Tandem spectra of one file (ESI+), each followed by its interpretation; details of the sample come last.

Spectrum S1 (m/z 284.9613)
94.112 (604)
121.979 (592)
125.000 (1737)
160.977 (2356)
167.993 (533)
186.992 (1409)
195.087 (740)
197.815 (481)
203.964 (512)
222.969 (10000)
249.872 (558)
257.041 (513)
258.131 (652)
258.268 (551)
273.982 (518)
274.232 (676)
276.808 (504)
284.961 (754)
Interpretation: Likely Tris(2-chloroethyl) phosphate, O=P(OCCCl)(OCCCl)OCCCl (C6H12Cl3O4P, [M+H]+). A better scan would help confirm this. Confidence 0.84. Retention 7.4 min.
Ranked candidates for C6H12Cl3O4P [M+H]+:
- Tris(2-chloroethyl) phosphate, O=P(OCCCl)(OCCCl)OCCCl, p=84%
- other, p=16%

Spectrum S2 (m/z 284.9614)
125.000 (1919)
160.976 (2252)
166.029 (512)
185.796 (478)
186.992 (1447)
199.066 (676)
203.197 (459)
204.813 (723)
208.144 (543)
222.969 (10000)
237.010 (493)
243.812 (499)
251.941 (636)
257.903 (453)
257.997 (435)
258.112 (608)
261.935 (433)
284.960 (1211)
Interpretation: Likely Tris(2-chloroethyl) phosphate, O=P(OCCCl)(OCCCl)OCCCl (C6H12Cl3O4P, [M+H]+). Class: Organic phosphoric acids and derivatives. A better scan would help confirm this. Confidence 0.89. Retention 7.8 min.
Ranked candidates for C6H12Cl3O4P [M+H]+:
- Tris(2-chloroethyl) phosphate, O=P(OCCCl)(OCCCl)OCCCl, p=89%
- other, p=11%

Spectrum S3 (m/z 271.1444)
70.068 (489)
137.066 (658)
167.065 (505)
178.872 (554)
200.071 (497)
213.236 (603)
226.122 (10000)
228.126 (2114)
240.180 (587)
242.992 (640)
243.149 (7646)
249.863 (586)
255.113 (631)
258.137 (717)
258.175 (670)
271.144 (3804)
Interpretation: Likely formula C16H18N2O2 ([M+H]+, ion C16H19N2O2+). Confidence 0.89. Retention 8.1 min.
Peak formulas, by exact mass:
- 271.144 C16H19N2O2+ precursor
- 255.113 C15H15N2O2+ (loss of CH4)
- 243.149 C15H19N2O+ (loss of CO)
- 226.122 C15H16NO+ (loss of CH3NO)
- 200.071 C12H10NO2+ (loss of C4H9N)

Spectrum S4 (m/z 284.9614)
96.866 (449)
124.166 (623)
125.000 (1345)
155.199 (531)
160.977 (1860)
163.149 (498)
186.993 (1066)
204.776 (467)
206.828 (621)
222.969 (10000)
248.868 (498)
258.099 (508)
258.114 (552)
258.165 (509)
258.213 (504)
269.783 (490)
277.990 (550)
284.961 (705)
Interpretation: Likely Tris(2-chloroethyl) phosphate, O=P(OCCCl)(OCCCl)OCCCl (C6H12Cl3O4P, [M+H]+). A better scan would help confirm this. Confidence 0.85. Retention 8.2 min.
Ranked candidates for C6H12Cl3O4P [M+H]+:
- Tris(2-chloroethyl) phosphate, O=P(OCCCl)(OCCCl)OCCCl, p=85%
- other, p=15%

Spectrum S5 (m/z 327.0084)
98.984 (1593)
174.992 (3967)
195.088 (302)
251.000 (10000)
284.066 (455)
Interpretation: Likely formula C9H18Cl3O4P ([M+H]+, ion C9H19Cl3O4P+). Class: Organic phosphoric acids and derivatives. Confidence 0.73. Retention 8.5 min.
Ranked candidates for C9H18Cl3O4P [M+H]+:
- Tris(1-chloro-2-propyl)phosphate, CC(CCl)OP(=O)(OC(C)CCl)OC(C)CCl, p=30%
- bis(1-chloropropan-2-yl) 2-chloropropyl phosphate, CC(Cl)COP(=O)(OC(C)CCl)OC(C)CCl, p=3%
- other, p=67%

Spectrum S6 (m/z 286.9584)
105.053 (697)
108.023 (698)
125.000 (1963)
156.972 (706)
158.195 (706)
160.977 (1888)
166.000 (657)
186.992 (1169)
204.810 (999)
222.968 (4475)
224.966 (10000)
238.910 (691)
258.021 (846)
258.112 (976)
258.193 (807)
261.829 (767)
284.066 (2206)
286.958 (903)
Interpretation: Tentative composition C6H13Cl3O4P+. What was isolated is the M+2 isotope of that ion. Retention 8.8 min.

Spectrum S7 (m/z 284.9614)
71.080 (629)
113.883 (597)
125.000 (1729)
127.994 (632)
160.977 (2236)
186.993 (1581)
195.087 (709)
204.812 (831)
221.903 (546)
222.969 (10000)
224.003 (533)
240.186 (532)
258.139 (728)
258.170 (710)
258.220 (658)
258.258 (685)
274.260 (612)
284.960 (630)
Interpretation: [M+H]+ of C6H12Cl3O4P; best candidate, uncertain: Tris(2-chloroethyl) phosphate, O=P(OCCCl)(OCCCl)OCCCl. A better scan would help confirm this. Confidence 0.58. Retention 9.1 min.
Ranked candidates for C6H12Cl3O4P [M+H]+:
- Tris(2-chloroethyl) phosphate, O=P(OCCCl)(OCCCl)OCCCl, p=58%
- other, p=42%

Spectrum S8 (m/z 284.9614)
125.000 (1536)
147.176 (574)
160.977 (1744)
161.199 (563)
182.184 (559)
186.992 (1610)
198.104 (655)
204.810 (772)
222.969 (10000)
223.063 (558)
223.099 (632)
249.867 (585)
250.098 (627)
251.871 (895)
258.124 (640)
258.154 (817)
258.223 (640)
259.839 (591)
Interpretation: [M+H]+ of C6H12Cl3O4P; best candidate, uncertain: Tris(2-chloroethyl) phosphate, O=P(OCCCl)(OCCCl)OCCCl. Class: Organic phosphoric acids and derivatives. Confidence 0.62. Retention 9.5 min.
Ranked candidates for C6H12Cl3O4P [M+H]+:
- Tris(2-chloroethyl) phosphate, O=P(OCCCl)(OCCCl)OCCCl, p=62%
- other, p=38%

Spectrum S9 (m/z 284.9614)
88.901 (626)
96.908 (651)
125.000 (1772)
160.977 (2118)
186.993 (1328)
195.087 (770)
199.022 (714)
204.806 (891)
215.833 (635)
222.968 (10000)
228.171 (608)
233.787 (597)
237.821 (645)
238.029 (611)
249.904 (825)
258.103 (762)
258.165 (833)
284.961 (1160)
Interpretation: Likely Tris(2-chloroethyl) phosphate, O=P(OCCCl)(OCCCl)OCCCl (C6H12Cl3O4P, [M+H]+). Class: Organic phosphoric acids and derivatives. Confidence 0.87. Retention 10.1 min.
Ranked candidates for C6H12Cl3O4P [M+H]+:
- Tris(2-chloroethyl) phosphate, O=P(OCCCl)(OCCCl)OCCCl, p=87%
- other, p=13%

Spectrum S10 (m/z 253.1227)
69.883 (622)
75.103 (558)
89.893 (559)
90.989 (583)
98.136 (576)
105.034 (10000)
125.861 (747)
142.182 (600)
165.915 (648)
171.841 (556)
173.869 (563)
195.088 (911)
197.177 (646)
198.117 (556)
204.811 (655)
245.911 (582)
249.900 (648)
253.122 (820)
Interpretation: Tentative composition C17H17O2+. A better scan would help confirm this. Confidence 0.81. Retention 10.6 min.
Peak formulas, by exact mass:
- 253.122 C17H17O2+ precursor
- 105.034 C7H5O+

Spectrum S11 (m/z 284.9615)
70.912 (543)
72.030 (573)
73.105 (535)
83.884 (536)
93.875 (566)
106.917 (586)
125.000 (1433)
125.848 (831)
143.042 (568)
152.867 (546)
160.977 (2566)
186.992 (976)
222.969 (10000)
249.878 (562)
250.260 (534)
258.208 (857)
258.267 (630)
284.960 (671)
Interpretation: Likely Tris(2-chloroethyl) phosphate, O=P(OCCCl)(OCCCl)OCCCl (C6H12Cl3O4P, [M+H]+). Class: Organic phosphoric acids and derivatives. A better scan would help confirm this. Confidence 0.87. Retention 10.8 min.
Ranked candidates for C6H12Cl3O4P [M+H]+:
- Tris(2-chloroethyl) phosphate, O=P(OCCCl)(OCCCl)OCCCl, p=87%
- other, p=13%

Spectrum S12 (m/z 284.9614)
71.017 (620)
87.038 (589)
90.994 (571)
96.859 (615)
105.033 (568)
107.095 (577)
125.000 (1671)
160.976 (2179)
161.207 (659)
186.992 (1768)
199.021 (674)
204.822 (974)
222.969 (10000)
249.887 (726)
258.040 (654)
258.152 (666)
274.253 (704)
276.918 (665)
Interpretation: [M+H]+ of C6H12Cl3O4P; best candidate, uncertain: Tris(2-chloroethyl) phosphate, O=P(OCCCl)(OCCCl)OCCCl. Class: Organic phosphoric acids and derivatives. Confidence 0.62. Retention 11.9 min.
Ranked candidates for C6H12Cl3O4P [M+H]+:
- Tris(2-chloroethyl) phosphate, O=P(OCCCl)(OCCCl)OCCCl, p=62%
- other, p=38%

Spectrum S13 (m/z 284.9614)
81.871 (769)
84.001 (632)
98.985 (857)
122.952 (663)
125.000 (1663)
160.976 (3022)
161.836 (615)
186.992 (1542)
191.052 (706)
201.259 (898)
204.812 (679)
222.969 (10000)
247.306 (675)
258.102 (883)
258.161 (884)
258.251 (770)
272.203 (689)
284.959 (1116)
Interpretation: Likely Tris(2-chloroethyl) phosphate, O=P(OCCCl)(OCCCl)OCCCl (C6H12Cl3O4P, [M+H]+). A better scan would help confirm this. Confidence 0.89. Retention 12.8 min.
Ranked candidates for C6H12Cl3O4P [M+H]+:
- Tris(2-chloroethyl) phosphate, O=P(OCCCl)(OCCCl)OCCCl, p=89%
- other, p=11%

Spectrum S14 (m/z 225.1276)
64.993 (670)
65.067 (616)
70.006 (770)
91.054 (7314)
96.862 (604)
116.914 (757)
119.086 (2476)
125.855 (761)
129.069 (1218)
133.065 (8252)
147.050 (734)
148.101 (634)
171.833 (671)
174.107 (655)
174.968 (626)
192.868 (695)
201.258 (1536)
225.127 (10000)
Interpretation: Tentative composition C16H17O+. Confidence 0.64. Retention 13.1 min.
Ranked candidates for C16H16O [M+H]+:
- 3,4-Diphenyltetrahydrofuran, c1ccc(C2COCC2c2ccccc2)cc1, p=12%
- other, p=88%
Peak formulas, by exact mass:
- 225.127 C16H17O+ precursor
- 133.065 C9H9O+ (loss of C7H8)
- 129.069 C10H9+ (loss of C6H8O)
- 119.086 C9H11+
- 91.054 C7H7+

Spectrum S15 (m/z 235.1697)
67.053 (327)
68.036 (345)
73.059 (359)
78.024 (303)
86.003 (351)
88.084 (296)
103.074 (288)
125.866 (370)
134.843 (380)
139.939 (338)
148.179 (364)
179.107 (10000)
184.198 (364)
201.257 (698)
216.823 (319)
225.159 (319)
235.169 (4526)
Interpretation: Tentative composition C15H23O2+. A better scan would help confirm this. Confidence 0.72. Retention 13.4 min.
Peak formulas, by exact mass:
- 235.169 C15H23O2+ precursor
- 179.107 C11H15O2+ (loss of C4H8)

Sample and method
Species: Dunaliella tertiolecta
Mass spectrometer: LTQ Orbitrap
Strain: CCAP 19-6B
Material: microalgal culture extract
Extract: ethyl acetate
Project: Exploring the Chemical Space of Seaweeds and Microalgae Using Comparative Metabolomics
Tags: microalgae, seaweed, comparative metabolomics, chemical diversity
